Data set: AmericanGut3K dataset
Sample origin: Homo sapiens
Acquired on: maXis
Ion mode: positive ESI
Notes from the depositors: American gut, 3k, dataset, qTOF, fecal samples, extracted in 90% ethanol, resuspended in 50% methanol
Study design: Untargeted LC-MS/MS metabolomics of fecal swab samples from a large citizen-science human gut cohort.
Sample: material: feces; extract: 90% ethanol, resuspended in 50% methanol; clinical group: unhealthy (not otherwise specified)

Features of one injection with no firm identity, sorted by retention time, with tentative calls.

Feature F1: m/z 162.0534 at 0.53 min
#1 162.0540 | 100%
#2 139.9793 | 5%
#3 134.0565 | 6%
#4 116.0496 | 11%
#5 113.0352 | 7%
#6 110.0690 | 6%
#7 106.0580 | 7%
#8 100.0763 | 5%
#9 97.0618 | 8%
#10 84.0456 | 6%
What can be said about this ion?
The ion is C9H8NO2+. A better scan would help confirm this.

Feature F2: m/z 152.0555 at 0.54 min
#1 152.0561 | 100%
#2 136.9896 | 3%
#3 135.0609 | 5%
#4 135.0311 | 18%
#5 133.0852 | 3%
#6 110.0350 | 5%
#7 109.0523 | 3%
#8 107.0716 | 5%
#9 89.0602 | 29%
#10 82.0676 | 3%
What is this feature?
The ion is C5H6N5O+. A better scan would help confirm this.

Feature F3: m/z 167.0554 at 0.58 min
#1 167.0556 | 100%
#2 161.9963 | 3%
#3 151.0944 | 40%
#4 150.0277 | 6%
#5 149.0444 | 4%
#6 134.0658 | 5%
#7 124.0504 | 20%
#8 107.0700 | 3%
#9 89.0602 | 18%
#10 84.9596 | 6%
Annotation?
The ion is C6H7N4O2+. A better scan would help confirm this.

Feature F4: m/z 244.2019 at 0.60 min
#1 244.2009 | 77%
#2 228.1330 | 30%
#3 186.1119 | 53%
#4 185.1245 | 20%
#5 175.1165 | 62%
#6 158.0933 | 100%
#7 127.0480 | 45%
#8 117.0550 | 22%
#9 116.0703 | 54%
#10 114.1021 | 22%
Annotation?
Low-mass fragments fit 116.0703 C5H10NO2+.

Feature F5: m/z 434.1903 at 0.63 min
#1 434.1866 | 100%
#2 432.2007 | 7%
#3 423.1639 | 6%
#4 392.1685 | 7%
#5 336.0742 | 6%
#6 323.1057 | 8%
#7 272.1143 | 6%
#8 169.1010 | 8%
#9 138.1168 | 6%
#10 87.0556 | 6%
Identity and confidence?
Best ion formula, uncertain: C25H28N3O2S+. A better scan would help confirm this.

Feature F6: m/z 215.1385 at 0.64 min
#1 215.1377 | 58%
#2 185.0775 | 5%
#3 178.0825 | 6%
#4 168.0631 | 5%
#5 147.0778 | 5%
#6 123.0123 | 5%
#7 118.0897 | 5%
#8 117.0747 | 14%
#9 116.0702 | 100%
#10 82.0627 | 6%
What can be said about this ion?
Ion C10H19N2O3+, likely [M+H]+ of C10H18N2O3; structure open. A better scan would help confirm this. Estimated probability 0.81.
Structure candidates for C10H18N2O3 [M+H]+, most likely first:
  Valylproline, CC(C)C(N)C(=O)N1CCCC1C(=O)O (0.12)
  not listed (0.88)
Annotated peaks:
  m/z 116.0702 C5H10NO2+ (loss of C5H9NO)
  m/z 215.1377 precursor

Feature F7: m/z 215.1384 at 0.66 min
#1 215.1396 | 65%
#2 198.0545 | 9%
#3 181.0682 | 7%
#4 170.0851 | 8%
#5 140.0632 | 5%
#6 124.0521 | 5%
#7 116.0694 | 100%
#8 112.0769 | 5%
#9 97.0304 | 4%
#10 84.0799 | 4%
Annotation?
Ion C10H19N2O3+, likely [M+H]+ of C10H18N2O3; structure open. Estimated probability 0.82.
Annotated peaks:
  m/z 84.0799 C5H10N+
  m/z 116.0694 C5H10NO2+ (loss of C5H9NO)
  m/z 215.1396 precursor

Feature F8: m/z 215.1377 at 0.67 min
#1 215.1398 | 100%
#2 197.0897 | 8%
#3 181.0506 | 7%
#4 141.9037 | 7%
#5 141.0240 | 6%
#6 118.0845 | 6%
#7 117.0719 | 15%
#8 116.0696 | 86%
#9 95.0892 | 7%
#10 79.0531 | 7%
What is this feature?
Ion C10H19N2O3+, likely [M+H]+ of C10H18N2O3; structure open. Likely class: Carboxylic acids and derivatives. A better scan would help confirm this. Estimated probability 0.92.
Annotated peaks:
  m/z 79.0531 C6H7+
  m/z 116.0696 C5H10NO2+ (loss of C5H9NO)
  m/z 118.0845 C5H12NO2+ (loss of C5H7NO)
  m/z 215.1398 precursor

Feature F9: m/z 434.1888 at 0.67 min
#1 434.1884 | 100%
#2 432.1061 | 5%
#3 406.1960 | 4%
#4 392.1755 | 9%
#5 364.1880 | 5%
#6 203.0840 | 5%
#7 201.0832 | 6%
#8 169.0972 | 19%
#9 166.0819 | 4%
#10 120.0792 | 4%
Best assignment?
Tentatively Brexpiprazole, O=c1ccc2ccc(OCCCCN3CCN(c4cccc5sccc45)CC3)cc2[nH]1 (C25H27N3O2S, [M+H]+). A better scan would help confirm this. Estimated probability 0.56.
Structure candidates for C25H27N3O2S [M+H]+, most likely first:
  Brexpiprazole, O=c1ccc2ccc(OCCCCN3CCN(c4cccc5sccc45)CC3)cc2[nH]1 (0.56)
  not listed (0.44)
Annotated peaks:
  m/z 120.0792 C8H10N+
  m/z 169.0972 C8H13N2O2+
  m/z 392.1755 C23H26N3OS+ (loss of C2H2O)
  m/z 434.1884 precursor

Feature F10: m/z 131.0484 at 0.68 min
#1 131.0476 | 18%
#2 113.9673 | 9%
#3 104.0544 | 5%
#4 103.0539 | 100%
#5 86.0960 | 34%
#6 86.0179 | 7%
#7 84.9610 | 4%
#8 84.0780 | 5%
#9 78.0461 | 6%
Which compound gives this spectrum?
Precursor loses CO to 103.0539. Low-mass fragments fit 103.0539 C8H7+.

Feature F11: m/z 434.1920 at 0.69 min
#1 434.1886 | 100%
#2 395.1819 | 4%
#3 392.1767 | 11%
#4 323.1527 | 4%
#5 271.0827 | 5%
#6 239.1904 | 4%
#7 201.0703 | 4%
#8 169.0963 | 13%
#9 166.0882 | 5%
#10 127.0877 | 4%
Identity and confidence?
Likely Brexpiprazole, O=c1ccc2ccc(OCCCCN3CCN(c4cccc5sccc45)CC3)cc2[nH]1 (C25H27N3O2S, [M+H]+). A better scan would help confirm this. Estimated probability 0.84.
Structure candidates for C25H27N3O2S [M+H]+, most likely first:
  Brexpiprazole, O=c1ccc2ccc(OCCCCN3CCN(c4cccc5sccc45)CC3)cc2[nH]1 (0.84)
  not listed (0.16)
Annotated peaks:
  m/z 166.0882 C6H16NO2S+
  m/z 169.0963 C8H13N2O2+
  m/z 201.0703 C16H9+
  m/z 323.1527 C23H19N2+
  m/z 392.1767 C23H26N3OS+ (loss of C2H2O)
  m/z 434.1886 precursor

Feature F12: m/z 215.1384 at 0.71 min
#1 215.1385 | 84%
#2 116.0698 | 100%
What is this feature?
Ion C10H19N2O3+, likely [M+H]+ of C10H18N2O3; structure open. A better scan would help confirm this. Estimated probability 0.92.
Annotated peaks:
  m/z 116.0698 C5H10NO2+ (loss of C5H9NO)
  m/z 215.1385 precursor

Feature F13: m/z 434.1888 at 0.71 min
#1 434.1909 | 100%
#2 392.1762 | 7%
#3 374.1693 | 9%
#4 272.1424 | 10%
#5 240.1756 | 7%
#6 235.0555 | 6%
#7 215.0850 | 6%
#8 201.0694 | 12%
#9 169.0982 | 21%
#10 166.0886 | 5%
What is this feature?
Best ion formula, uncertain: C25H28N3O2S+. A better scan would help confirm this.

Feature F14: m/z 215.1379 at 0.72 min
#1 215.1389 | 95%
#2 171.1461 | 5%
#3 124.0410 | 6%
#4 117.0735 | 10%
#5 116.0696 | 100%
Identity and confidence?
Ion C10H19N2O3+, likely [M+H]+ of C10H18N2O3; structure open. Likely class: Carboxylic acids and derivatives. A better scan would help confirm this. Estimated probability 0.92.
Annotated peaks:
  m/z 116.0696 C5H10NO2+ (loss of C5H9NO)
  m/z 215.1389 precursor

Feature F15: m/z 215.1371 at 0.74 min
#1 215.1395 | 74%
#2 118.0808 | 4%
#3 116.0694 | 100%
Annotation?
Ion C10H19N2O3+, likely [M+H]+ of C10H18N2O3; structure open. Likely class: Carboxylic acids and derivatives. A better scan would help confirm this. Estimated probability 0.86.
Annotated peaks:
  m/z 116.0694 C5H10NO2+ (loss of C5H9NO)
  m/z 215.1395 precursor

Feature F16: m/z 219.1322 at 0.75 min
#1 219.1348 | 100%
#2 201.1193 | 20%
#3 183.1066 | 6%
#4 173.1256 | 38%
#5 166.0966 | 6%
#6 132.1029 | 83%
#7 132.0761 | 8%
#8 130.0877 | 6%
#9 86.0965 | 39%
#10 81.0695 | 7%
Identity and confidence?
Best ion formula, uncertain: C9H19N2O4+. A better scan would help confirm this.

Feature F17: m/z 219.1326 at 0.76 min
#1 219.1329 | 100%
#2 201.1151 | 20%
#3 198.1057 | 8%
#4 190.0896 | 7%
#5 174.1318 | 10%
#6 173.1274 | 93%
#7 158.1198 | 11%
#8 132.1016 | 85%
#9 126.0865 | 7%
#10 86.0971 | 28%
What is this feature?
Ion C9H19N2O4+, likely [M+H]+ of C9H18N2O4; structure open. A better scan would help confirm this. Estimated probability 0.89.
Structure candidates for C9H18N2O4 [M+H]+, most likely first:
  CC(C)CC(NC(=O)C(O)CN)C(=O)O (0.32)
  Serylleucine, CC(C)CC(NC(=O)C(N)CO)C(=O)O (0.21)
  not listed (0.47)
Annotated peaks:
  m/z 86.0971 C5H12N+
  m/z 132.1016 C6H14NO2+ (loss of C3H5NO2)
  m/z 173.1274 C8H17N2O2+ (loss of CH2O2)
  m/z 219.1329 precursor

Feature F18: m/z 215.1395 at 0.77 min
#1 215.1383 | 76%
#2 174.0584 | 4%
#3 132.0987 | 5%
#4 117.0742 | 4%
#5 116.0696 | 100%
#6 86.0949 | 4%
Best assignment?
Ion C10H19N2O3+, likely [M+H]+ of C10H18N2O3; structure open. Likely class: Carboxylic acids and derivatives. A better scan would help confirm this. Estimated probability 0.84.
Annotated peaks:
  m/z 86.0949 C5H12N+
  m/z 116.0696 C5H10NO2+ (loss of C5H9NO)
  m/z 215.1383 precursor

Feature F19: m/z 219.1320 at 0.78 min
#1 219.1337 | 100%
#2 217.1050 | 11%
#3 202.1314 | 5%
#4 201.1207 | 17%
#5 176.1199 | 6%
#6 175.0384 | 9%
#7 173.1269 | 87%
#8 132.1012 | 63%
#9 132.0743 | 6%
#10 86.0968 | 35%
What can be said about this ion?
Tentatively Serylleucine, CC(C)CC(NC(=O)C(N)CO)C(=O)O or a related isomer (C9H18N2O4, [M+H]+). A better scan would help confirm this. Estimated probability 0.54.
Structure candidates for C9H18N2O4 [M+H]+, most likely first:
  Serylleucine, CC(C)CC(NC(=O)C(N)CO)C(=O)O (0.19)
  CC(C)CC(NC(=O)C(O)CN)C(=O)O (0.14)
  not listed (0.67)
Annotated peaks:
  m/z 86.0968 C5H12N+
  m/z 132.1012 C6H14NO2+ (loss of C3H5NO2)
  m/z 173.1269 C8H17N2O2+ (loss of CH2O2)
  m/z 219.1337 precursor

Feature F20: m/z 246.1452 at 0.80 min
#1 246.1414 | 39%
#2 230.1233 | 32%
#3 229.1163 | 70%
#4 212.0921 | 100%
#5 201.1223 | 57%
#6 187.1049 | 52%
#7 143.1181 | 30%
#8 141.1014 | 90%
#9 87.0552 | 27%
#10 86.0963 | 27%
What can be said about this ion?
Ion C10H20N3O4+, likely [M+H]+ of C10H19N3O4; structure open. Likely class: Carboxylic acids and derivatives. Estimated probability 0.72.
Structure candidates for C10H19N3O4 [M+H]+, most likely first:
  Asparaginyl-Isoleucine, CCC(C)C(NC(=O)C(N)CC(N)=O)C(=O)O (0.22)
  Asn-Leu, CC(C)CC(NC(=O)C(N)CC(N)=O)C(=O)O (0.08)
  not listed (0.70)
Annotated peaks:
  m/z 86.0963 C5H12N+
  m/z 87.0552 C3H7N2O+
  m/z 141.1014 C7H13N2O+
  m/z 143.1181 C7H15N2O+
  m/z 201.1223 C9H17N2O3+ (loss of CH3NO)
  m/z 229.1163 C10H17N2O4+ (loss of NH3)
  m/z 246.1414 precursor

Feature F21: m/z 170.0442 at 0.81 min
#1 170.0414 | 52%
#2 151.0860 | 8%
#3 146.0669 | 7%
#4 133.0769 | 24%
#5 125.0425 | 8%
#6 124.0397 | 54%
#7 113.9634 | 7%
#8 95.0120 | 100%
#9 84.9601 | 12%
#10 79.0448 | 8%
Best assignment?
Precursor loses C2H5NO2 to 95.0120. Tentative formulas, best first: C7H8NO4+, score 0.91. Top candidate: [M+H]+ of C7H7NO4. If C7H8NO4+: fragment formulas: 124.0397 C6H6NO2+, 95.0120 C5H3O2+.

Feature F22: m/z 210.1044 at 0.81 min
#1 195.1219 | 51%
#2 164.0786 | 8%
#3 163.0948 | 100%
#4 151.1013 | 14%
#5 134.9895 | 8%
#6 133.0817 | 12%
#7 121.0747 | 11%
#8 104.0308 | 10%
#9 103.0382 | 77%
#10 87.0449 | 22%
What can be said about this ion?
No confident match or formula.

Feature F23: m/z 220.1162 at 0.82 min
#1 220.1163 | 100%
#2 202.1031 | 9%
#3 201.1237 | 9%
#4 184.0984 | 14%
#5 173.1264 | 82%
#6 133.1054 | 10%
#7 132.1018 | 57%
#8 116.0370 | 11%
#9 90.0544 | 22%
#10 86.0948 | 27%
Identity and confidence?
Best ion formula, uncertain: C9H18NO5+.

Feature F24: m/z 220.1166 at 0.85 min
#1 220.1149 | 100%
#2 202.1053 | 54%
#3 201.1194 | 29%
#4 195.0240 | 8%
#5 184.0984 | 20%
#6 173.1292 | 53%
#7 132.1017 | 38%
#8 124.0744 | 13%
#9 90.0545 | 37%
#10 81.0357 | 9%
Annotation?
Ion C9H18NO5+, likely [M+H]+ of C9H17NO5; structure open.

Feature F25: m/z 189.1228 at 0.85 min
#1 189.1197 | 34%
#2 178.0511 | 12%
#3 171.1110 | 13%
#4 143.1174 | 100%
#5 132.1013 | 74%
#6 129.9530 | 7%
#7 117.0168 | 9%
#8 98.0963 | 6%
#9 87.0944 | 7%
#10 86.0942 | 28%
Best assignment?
Ion C8H17N2O3+, likely [M+H]+ of C8H16N2O3; structure open. A better scan would help confirm this. Estimated probability 0.93.
Structure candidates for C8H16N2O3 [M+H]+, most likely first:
  Gly-Ile, CCC(C)C(NC(=O)CN)C(=O)O (0.15)
  not listed (0.85)
Annotated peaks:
  m/z 98.0963 C6H12N+ (loss of C2H5NO3)
  m/z 132.1013 C6H14NO2+ (loss of C2H3NO)
  m/z 143.1174 C7H15N2O+ (loss of CH2O2)
  m/z 171.1110 C8H15N2O2+ (loss of H2O)

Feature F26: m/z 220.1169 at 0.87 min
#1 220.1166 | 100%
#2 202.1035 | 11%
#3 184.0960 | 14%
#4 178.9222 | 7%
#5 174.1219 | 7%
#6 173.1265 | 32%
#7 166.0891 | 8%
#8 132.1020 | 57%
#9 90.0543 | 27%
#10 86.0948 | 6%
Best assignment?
Ion C9H18NO5+, likely [M+H]+ of C9H17NO5; structure open. Estimated probability 0.83.
Structure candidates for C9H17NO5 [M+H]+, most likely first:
  pantothenic acid, CC(C)(CO)C(O)C(=O)NCCC(=O)O (0.35)
  not listed (0.65)
Annotated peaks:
  m/z 86.0948 C5H12N+
  m/z 90.0543 C3H8NO2+
  m/z 132.1020 C6H14NO2+ (loss of C3H4O3)
  m/z 184.0960 C9H14NO3+ (loss of 2 H2O)
  m/z 220.1166 precursor

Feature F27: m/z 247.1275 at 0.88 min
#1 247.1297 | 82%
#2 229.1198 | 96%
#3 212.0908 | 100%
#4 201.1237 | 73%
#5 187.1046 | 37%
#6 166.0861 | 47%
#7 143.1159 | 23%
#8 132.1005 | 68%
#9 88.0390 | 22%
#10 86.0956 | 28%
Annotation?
Tentatively aspartylleucine, CC(C)CC(NC(=O)C(N)CC(=O)O)C(=O)O or a related isomer (C10H18N2O5, [M+H]+). Estimated probability 0.60.
Structure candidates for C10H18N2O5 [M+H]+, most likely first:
  aspartylleucine, CC(C)CC(NC(=O)C(N)CC(=O)O)C(=O)O (0.60)
  Asp-Ile, CCC(C)C(NC(=O)C(N)CC(=O)O)C(=O)O (0.11)
  not listed (0.29)
Annotated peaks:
  m/z 86.0956 C5H12N+
  m/z 88.0390 C3H6NO2+
  m/z 132.1005 C6H14NO2+
  m/z 166.0861 C9H12NO2+ (loss of CH7NO3)
  m/z 201.1237 C9H17N2O3+ (loss of CH2O2)
  m/z 212.0908 C10H14NO4+ (loss of H2O + NH3)
  m/z 247.1297 precursor

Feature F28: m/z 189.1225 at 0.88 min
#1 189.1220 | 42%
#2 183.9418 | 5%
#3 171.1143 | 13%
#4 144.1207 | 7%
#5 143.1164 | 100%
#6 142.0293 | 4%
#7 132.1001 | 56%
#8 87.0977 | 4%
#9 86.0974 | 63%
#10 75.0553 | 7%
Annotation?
[M+H]+ of C8H16N2O3; probably Gly-Leu, CC(C)CC(NC(=O)CN)C(=O)O or a near isomer. Likely class: Carboxylic acids and derivatives. A better scan would help confirm this. Estimated probability 0.76.
Structure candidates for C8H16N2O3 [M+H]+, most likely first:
  Gly-Leu, CC(C)CC(NC(=O)CN)C(=O)O (0.76)
  Gly-Ile, CCC(C)C(NC(=O)CN)C(=O)O (0.03)
  not listed (0.21)
Annotated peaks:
  m/z 75.0553 C2H7N2O+
  m/z 132.1001 C6H14NO2+ (loss of C2H3NO)
  m/z 143.1164 C7H15N2O+ (loss of CH2O2)
  m/z 189.1220 precursor

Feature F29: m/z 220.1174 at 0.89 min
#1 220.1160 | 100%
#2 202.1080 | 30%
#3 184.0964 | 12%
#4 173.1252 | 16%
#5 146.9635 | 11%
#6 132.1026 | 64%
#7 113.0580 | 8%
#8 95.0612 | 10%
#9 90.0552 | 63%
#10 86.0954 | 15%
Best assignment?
The ion is C9H18NO5+. A better scan would help confirm this.

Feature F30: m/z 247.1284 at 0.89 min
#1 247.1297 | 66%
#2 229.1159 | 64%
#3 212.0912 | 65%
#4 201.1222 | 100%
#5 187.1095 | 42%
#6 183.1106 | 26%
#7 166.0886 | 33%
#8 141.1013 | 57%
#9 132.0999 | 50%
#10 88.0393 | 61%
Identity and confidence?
Ion C10H19N2O5+, likely [M+H]+ of C10H18N2O5; structure open. Likely class: Carboxylic acids and derivatives. Estimated probability 0.83.
Structure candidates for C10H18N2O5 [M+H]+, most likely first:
  aspartylleucine, CC(C)CC(NC(=O)C(N)CC(=O)O)C(=O)O (0.30)
  Asp-Ile, CCC(C)C(NC(=O)C(N)CC(=O)O)C(=O)O (0.27)
  beta-Asp-Ile, CCC(C)C(NC(=O)CC(N)C(=O)O)C(=O)O (0.04)
  not listed (0.39)
Annotated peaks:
  m/z 88.0393 C3H6NO2+
  m/z 141.1013 C7H13N2O+
  m/z 183.1106 C9H15N2O2+ (loss of CH2O2 + H2O)
  m/z 201.1222 C9H17N2O3+ (loss of CH2O2)
  m/z 212.0912 C10H14NO4+ (loss of H2O + NH3)
  m/z 229.1159 C10H17N2O4+ (loss of H2O)
  m/z 247.1297 precursor
